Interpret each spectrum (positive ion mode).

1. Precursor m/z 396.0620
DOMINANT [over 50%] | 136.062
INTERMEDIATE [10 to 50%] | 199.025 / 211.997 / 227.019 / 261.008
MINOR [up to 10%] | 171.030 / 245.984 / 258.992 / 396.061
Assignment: Unknown. Retention time: 6.1 min.

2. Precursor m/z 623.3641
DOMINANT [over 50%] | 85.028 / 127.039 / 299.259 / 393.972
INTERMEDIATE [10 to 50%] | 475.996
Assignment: Mass differences fit C12H20O10 to 299.259. Tentative composition C30H55O13+. Retention time: 10.6 min.
Possible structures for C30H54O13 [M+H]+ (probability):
  17-hydroxyoctadec-9-enoic acid 17-O-sophoroside, CC(CCCCCCC=CCCCCCCCC(=O)O)OC1OC(CO)C(O)C(O)C1OC1OC(CO)C(O)C(O)C1O, p=0.30
  18-hydroxyoctadec-9-enoic acid 18-O-sophoroside, O=C(O)CCCCCCCC=CCCCCCCCCOC1OC(CO)C(O)C(O)C1OC1OC(CO)C(O)C(O)C1O, p=0.12
  Physordinose C, CCCCCCCCCCCC(=O)OC1C(OC2(COC(C)=O)OC(CO)C(O)C2O)OC(CO)C(O)C1OCC(C)C, p=0.07
  not listed, p=0.51

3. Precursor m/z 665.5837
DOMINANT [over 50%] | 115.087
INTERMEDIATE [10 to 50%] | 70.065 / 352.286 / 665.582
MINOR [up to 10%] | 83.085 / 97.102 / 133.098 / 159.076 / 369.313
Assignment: Tentatively CCCCCCCCCC=CCCCCCCCCCC(=O)OC(CCCCCC)CCCCCCC(=O)NC(CCCN)C(=O)O or a related isomer (C40H76N2O5, [M+H]+). Class: Carboxylic acids and derivatives. Retention time: 18.2 min.

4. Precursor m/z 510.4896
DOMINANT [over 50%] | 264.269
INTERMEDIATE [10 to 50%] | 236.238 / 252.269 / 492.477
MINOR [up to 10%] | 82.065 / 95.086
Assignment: Mass differences fit H2O to 492.477. Tentatively the lipid Cer 32:1;O2 (C32H63NO3, [M+H]+). Retention time: 20.0 min.

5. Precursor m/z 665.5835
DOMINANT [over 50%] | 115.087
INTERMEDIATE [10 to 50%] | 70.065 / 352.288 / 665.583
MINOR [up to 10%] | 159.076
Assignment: Ion C40H77N2O5+, likely [M+H]+ of C40H76N2O5; structure open. Retention time: 20.8 min.
Possible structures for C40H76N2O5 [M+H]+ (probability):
  CCCCCCCCCC=CCCCCCCCC(=O)OC(CCCCCCCC)CCCCCCC(=O)NC(CCCN)C(=O)O, p=0.11
  CCCCCCCCCCCCCC(CC(=O)NC(CCCN)C(=O)O)OC(=O)CCCCCCCCCC1CC1CCCCCC, p=0.10
  CCCCCCC=CCCCCCCCC(=O)OC(CCCCCCCCCC)CCCCCCCC(=O)NC(CCCN)C(=O)O, p=0.08
  CCCCCCCCC=CCCCC(CCCCCCCC(=O)NC(CCCN)C(=O)O)OC(=O)CCCCCCCCCCCC, p=0.03
  not listed, p=0.68

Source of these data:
Species: Burkholderia cenocepacia
MS platform: impact II
Study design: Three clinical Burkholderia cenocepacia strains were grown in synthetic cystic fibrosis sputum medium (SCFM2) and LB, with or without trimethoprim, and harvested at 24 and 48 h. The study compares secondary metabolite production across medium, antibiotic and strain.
Sample metadata: time: 24 h; treatment: vehicle (DMSO); medium: SCFM2; strain: J2315; extract: ethyl acetate liquid-liquid
Title: Burkholderia trimethoprim SCFM2vsLB
Tags: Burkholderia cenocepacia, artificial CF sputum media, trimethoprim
